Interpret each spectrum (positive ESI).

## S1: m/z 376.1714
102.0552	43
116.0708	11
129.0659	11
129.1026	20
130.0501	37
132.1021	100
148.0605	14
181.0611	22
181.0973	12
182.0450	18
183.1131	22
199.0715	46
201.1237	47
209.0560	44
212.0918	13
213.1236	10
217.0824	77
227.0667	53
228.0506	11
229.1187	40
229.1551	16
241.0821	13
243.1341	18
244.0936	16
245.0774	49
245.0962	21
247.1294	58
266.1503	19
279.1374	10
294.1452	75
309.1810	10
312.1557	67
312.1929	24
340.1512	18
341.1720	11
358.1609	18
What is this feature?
[M+H]+ of C15H25N3O8; a weak lead is Asp-Glu-Ile, CCC(C)C(NC(=O)C(CCC(=O)O)NC(=O)C(N)CC(=O)O)C(=O)O or something close to it. RT 1.0 min.
Fragment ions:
102.0552 C4H8NO2+
116.0708 C5H10NO2+
129.0659 C5H9N2O2+
129.1026 C6H13N2O+
130.0501 C5H8NO3+
132.1021 C6H14NO2+
148.0605 C5H10NO4+
181.0611 C8H9N2O3+
181.0973 C9H13N2O2+
182.0450 C8H8NO4+
183.1131 C9H15N2O2+
199.0715 C8H11N2O4+
212.0918 C10H14NO4+
213.1236 C10H17N2O3+
217.0824 C8H13N2O5+
227.0667 C9H11N2O5+
228.0506 C9H10NO6+
229.1187 C10H17N2O4+
229.1551 C11H21N2O3+
241.0821 C10H13N2O5+
243.1341 C11H19N2O4+
244.0936 C9H14N3O5+
245.0774 C9H13N2O6+
247.1294 C10H19N2O5+
266.1503 C13H20N3O3+
294.1452 C14H20N3O4+ (CH6O4 lost)
312.1557 C14H22N3O5+ (CH2O2 + H2O lost)
340.1512 C15H22N3O6+ (2 H2O lost)
358.1609 C15H24N3O7+ (H2O lost)

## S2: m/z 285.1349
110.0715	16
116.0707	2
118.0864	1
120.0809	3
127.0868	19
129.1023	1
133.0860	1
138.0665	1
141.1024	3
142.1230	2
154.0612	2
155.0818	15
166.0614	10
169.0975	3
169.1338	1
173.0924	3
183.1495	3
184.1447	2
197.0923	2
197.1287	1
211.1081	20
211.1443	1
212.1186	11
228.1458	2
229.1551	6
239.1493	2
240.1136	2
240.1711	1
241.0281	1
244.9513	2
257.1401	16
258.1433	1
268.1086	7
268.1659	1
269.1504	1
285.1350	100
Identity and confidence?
Best ion formula, uncertain: C15H17N4O2+. RT 1.0 min.
Possible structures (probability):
0.27 CYCLO(-HIS-PHE), O=C1NC(Cc2cnc[nH]2)C(=O)NC1Cc1ccccc1 as [M+H]+
0.09 Phe-his, NC(Cc1ccccc1)C(=O)NC(Cc1cnc[nH]1)C(=O)O as [M+H-H2O]+
0.64 other
Fragment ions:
110.0715 C5H8N3+
116.0707 C5H10NO2+
118.0864 C5H12NO2+
120.0809 C8H10N+
127.0868 C6H11N2O+
138.0665 C6H8N3O+
141.1024 C7H13N2O+
154.0612 C6H8N3O2+
155.0818 C7H11N2O2+
166.0614 C7H8N3O2+
169.0975 C8H13N2O2+
212.1186 C13H14N3+ (C2H3NO2 lost)
240.1136 C14H14N3O+ (CH3NO lost)
257.1401 C14H17N4O+ (CO lost)
268.1086 C15H14N3O2+ (NH3 lost)
285.1350 C15H17N4O2+ precursor

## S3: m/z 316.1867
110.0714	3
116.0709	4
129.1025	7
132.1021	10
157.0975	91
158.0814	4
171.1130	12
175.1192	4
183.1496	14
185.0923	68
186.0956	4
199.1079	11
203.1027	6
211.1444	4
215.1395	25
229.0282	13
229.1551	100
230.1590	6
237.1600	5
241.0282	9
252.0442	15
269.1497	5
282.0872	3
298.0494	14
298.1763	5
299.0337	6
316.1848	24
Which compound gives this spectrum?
[M+H]+ of C14H25N3O5; a weak lead is Ser-Pro-Ile, CCC(C)C(NC(=O)C1CCCN1C(=O)C(N)CO)C(=O)O or something close to it. RT 1.0 min.
Possible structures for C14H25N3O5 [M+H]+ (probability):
0.18 Ser-Pro-Ile, CCC(C)C(NC(=O)C1CCCN1C(=O)C(N)CO)C(=O)O
0.09 Ser-Pro-Leu, CC(C)CC(NC(=O)C1CCCN1C(=O)C(N)CO)C(=O)O
0.73 other
Fragment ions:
116.0709 C5H10NO2+
129.1025 C6H13N2O+
132.1021 C6H14NO2+
157.0975 C7H13N2O2+
158.0814 C7H12NO3+
171.1130 C8H15N2O2+
183.1496 C10H19N2O+
185.0923 C8H13N2O3+
199.1079 C9H15N2O3+
203.1027 C8H15N2O4+
211.1444 C11H19N2O2+
215.1395 C10H19N2O3+
229.1551 C11H21N2O3+ (C3H5NO2 lost)
237.1600 C13H21N2O2+ (CH5NO3 lost)
269.1497 C13H21N2O4+ (CH5NO lost)
298.1763 C14H24N3O4+ (H2O lost)
316.1848 C14H26N3O5+ precursor

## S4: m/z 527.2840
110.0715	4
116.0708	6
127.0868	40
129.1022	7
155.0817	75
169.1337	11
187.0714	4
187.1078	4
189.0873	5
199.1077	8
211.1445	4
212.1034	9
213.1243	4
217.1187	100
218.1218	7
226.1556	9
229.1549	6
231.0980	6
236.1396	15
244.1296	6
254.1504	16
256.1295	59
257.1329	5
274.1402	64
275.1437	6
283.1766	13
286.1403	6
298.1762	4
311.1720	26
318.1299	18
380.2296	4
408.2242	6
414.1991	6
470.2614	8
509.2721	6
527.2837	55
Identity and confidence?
C23H39N6O8+; most likely C23H38N6O8 as [M+H]+. No structure assigned. Likely class: Polypeptides. RT 1.0 min.
Possible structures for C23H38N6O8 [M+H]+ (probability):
0.11 CC(C)C(NC(=O)C1CCCN1C(=O)CN)C(=O)NCC(=O)N1CCCC1C(=O)NC(C(=O)O)C(C)O (in silico)
0.89 other
Fragment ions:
116.0708 C5H10NO2+
127.0868 C6H11N2O+
129.1022 C6H13N2O+
155.0817 C7H11N2O2+
169.1337 C9H17N2O+
187.1078 C8H15N2O3+
189.0873 C7H13N2O4+
199.1077 C9H15N2O3+
212.1034 C9H14N3O3+
213.1243 C10H17N2O3+
217.1187 C9H17N2O4+
226.1556 C11H20N3O2+
229.1549 C11H21N2O3+
231.0980 C9H15N2O5+
236.1396 C12H18N3O2+
244.1296 C10H18N3O4+
254.1504 C12H20N3O3+
256.1295 C11H18N3O4+
274.1402 C11H20N3O5+
283.1766 C13H23N4O3+
286.1403 C12H20N3O5+
311.1720 C14H23N4O4+
318.1299 C12H20N3O7+
408.2242 C19H30N5O5+
414.1991 C17H28N5O7+
470.2614 C21H36N5O7+ (C2H3NO lost)
509.2721 C23H37N6O7+ (H2O lost)
527.2837 C23H39N6O8+ precursor

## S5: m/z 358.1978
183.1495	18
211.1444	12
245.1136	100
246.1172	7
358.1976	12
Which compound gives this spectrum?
[M+H]+ of C16H27N3O6; a weak lead is Ile-Pro-Glu, CCC(C)C(N)C(=O)N1CCCC1C(=O)NC(CCC(=O)O)C(=O)O or something close to it. RT 1.1 min.
Possible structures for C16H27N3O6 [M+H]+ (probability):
0.16 Ile-Pro-Glu, CCC(C)C(N)C(=O)N1CCCC1C(=O)NC(CCC(=O)O)C(=O)O
0.10 Leu-Pro-Glu, CC(C)CC(N)C(=O)N1CCCC1C(=O)NC(CCC(=O)O)C(=O)O
0.74 other
Fragment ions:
183.1495 C10H19N2O+
211.1444 C11H19N2O2+
245.1136 C10H17N2O5+
358.1976 C16H28N3O6+ precursor

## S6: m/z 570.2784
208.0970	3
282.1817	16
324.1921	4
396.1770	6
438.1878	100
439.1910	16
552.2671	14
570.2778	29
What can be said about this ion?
C25H40N5O10+; most likely C25H39N5O10 as [M+H]+. No structure assigned. RT 1.1 min.
Possible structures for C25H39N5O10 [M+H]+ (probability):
0.16 CC(=O)N(O)CCCNC(=O)CC(O)(CC(=O)NCCCNCCCCNC(=O)c1cccc(O)c1O)C(=O)O (in silico)
0.84 other
Fragment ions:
282.1817 C14H24N3O3+
396.1770 C18H26N3O7+
438.1878 C20H28N3O8+
552.2671 C25H38N5O9+ (H2O lost)
570.2778 C25H40N5O10+ precursor

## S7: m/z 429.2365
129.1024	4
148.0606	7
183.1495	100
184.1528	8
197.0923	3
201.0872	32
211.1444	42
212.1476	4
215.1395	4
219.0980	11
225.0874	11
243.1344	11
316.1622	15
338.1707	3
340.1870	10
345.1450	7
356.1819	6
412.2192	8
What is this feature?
C19H33N4O7+; most likely C19H32N4O7 as [M+H]+. No structure assigned. RT 1.1 min.
Fragment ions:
129.1024 C6H13N2O+
148.0606 C5H10NO4+
183.1495 C10H19N2O+
201.0872 C8H13N2O4+
211.1444 C11H19N2O2+
219.0980 C8H15N2O5+
225.0874 C10H13N2O4+
243.1344 C11H19N2O4+
316.1622 C14H24N2O6+•
340.1870 C16H26N3O5+ (C3H7NO2 lost)
356.1819 C16H26N3O6+ (C3H7NO lost)

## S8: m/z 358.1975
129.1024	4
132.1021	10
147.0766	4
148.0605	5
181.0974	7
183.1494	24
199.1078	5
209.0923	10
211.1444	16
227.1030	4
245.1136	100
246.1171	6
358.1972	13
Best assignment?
[M+H]+ of C16H27N3O6; a weak lead is Ile-Pro-Glu, CCC(C)C(N)C(=O)N1CCCC1C(=O)NC(CCC(=O)O)C(=O)O or something close to it. RT 1.1 min.
Possible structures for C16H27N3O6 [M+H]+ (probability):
0.16 Ile-Pro-Glu, CCC(C)C(N)C(=O)N1CCCC1C(=O)NC(CCC(=O)O)C(=O)O
0.10 Leu-Pro-Glu, CC(C)CC(N)C(=O)N1CCCC1C(=O)NC(CCC(=O)O)C(=O)O
0.74 other
Fragment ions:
132.1021 C6H14NO2+
148.0605 C5H10NO4+
181.0974 C9H13N2O2+
183.1494 C10H19N2O+
199.1078 C9H15N2O3+
209.0923 C10H13N2O3+
211.1444 C11H19N2O2+
227.1030 C10H15N2O4+
245.1136 C10H17N2O5+
358.1972 C16H28N3O6+ precursor

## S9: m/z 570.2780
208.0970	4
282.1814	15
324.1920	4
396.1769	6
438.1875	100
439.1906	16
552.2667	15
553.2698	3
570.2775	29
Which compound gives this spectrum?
C25H40N5O10+; most likely C25H39N5O10 as [M+H]+. No structure assigned. RT 1.2 min.
Possible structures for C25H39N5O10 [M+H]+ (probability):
0.16 CC(=O)N(O)CCCNC(=O)CC(O)(CC(=O)NCCCNCCCCNC(=O)c1cccc(O)c1O)C(=O)O (in silico)
0.84 other
Fragment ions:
282.1814 C14H24N3O3+
396.1769 C18H26N3O7+
438.1875 C20H28N3O8+
552.2667 C25H38N5O9+ (H2O lost)
570.2775 C25H40N5O10+ precursor

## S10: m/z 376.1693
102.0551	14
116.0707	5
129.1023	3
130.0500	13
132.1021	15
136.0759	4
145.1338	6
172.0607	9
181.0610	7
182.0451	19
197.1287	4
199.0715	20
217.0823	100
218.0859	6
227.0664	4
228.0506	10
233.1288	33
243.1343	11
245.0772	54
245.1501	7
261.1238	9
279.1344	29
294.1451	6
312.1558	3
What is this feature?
Tentative formulas, best first: C13H27N3NaO8+, score 0.11. Low-mass fragments fit 172.0607 C7H10NO4+, 145.1338 C7H17N2O+, 132.1021 C6H14NO2+, 130.0500 C5H8NO3+, 102.0551 C4H8NO2+. RT 1.2 min.

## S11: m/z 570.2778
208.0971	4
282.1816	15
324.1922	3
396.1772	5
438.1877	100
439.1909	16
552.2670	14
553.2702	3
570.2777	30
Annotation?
C25H40N5O10+; most likely C25H39N5O10 as [M+H]+. No structure assigned. RT 1.2 min.
Possible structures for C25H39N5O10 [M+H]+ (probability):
0.16 CC(=O)N(O)CCCNC(=O)CC(O)(CC(=O)NCCCNCCCCNC(=O)c1cccc(O)c1O)C(=O)O (in silico)
0.84 other
Fragment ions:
282.1816 C14H24N3O3+
396.1772 C18H26N3O7+
438.1877 C20H28N3O8+
552.2670 C25H38N5O9+ (H2O lost)
570.2777 C25H40N5O10+ precursor

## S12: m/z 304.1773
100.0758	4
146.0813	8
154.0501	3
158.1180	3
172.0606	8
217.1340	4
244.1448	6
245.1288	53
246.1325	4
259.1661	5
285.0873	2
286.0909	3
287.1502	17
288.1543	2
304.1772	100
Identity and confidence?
[M+H]+ of C15H21N5O2; a weak lead is N=C(N)NCCCC1NC(=O)C(Cc2ccccc2)NC1=O or something close to it. Likely class: Carboxylic acids and derivatives. RT 1.3 min.
Possible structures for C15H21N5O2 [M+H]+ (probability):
0.64 N=C(N)NCCCC1NC(=O)C(Cc2ccccc2)NC1=O
0.36 other
Fragment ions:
100.0758 C5H10NO+
158.1180 C8H16NO2+
217.1340 C13H17N2O+ (C2H5N3O lost)
244.1448 C14H18N3O+ (CH4N2O lost)
245.1288 C14H17N2O2+ (CH5N3 lost)
287.1502 C15H19N4O2+ (NH3 lost)
304.1772 C15H22N5O2+ precursor

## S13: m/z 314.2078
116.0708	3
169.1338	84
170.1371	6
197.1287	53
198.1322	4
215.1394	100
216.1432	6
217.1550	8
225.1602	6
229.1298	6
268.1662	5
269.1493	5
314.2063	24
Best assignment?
[M+H]+ of C15H27N3O4; a weak lead is Pro-Val-Val, CC(C)C(NC(=O)C(NC(=O)C1CCCN1)C(C)C)C(=O)O or something close to it. RT 1.3 min.
Possible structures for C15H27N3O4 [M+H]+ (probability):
0.52 Pro-Val-Val, CC(C)C(NC(=O)C(NC(=O)C1CCCN1)C(C)C)C(=O)O
0.05 Val-Pro-Val, CC(C)C(N)C(=O)N1CCCC1C(=O)NC(C(=O)O)C(C)C
0.43 other
Fragment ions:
169.1338 C9H17N2O+
197.1287 C10H17N2O2+
215.1394 C10H19N2O3+ (C5H9NO lost)
217.1550 C10H21N2O3+ (C5H7NO lost)
225.1602 C12H21N2O2+ (C3H7NO2 lost)
268.1662 C13H22N3O3+ (C2H6O lost)
269.1493 C13H21N2O4+ (C2H7N lost)
314.2063 C15H28N3O4+ precursor

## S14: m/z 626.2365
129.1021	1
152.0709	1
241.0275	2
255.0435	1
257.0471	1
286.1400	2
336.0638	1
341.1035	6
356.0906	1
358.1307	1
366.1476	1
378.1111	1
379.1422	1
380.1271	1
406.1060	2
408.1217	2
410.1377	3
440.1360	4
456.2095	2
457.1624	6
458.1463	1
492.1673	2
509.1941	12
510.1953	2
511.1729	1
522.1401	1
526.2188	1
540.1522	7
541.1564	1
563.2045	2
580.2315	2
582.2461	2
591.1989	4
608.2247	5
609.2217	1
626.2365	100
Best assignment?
Neutral losses: H2O + NH3 to 591.1989, CO2 to 582.2461, CH2O2 to 580.2315. Low-mass fragments fit 152.0709 C8H10NO2+, 129.1021 C6H13N2O+. RT 1.3 min.

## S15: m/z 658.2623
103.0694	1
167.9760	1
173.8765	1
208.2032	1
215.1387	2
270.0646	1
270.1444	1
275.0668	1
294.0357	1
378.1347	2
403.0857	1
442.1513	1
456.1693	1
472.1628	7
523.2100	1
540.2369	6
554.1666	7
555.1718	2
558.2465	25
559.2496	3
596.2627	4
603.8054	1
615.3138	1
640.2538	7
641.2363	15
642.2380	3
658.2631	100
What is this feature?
Neutral losses: NH3 to 641.2363, H2O to 640.2538. RT 1.3 min.

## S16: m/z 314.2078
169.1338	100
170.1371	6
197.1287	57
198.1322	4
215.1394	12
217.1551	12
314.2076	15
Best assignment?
[M+H]+ of C15H27N3O4; probably Pro-Val-Val, CC(C)C(NC(=O)C(NC(=O)C1CCCN1)C(C)C)C(=O)O or a near isomer. Likely class: Polypeptides. RT 1.3 min.
Possible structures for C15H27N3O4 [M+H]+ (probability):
0.79 Pro-Val-Val, CC(C)C(NC(=O)C(NC(=O)C1CCCN1)C(C)C)C(=O)O
0.21 other
Fragment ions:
169.1338 C9H17N2O+
197.1287 C10H17N2O2+
215.1394 C10H19N2O3+ (C5H9NO lost)
217.1551 C10H21N2O3+ (C5H7NO lost)
314.2076 C15H28N3O4+ precursor

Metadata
Organism or sample type: Streptomyces sp. CF124
Acquired on: Q Exactive
Preparation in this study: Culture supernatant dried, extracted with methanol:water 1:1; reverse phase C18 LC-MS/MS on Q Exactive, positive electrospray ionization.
Material: culture supernatant
Extract: methanol-water (1:1)
Medium: R2A
Method: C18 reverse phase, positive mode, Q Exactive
Strain: Streptomyces sp. CF124
Project: Populus trees 153 microbial isolates
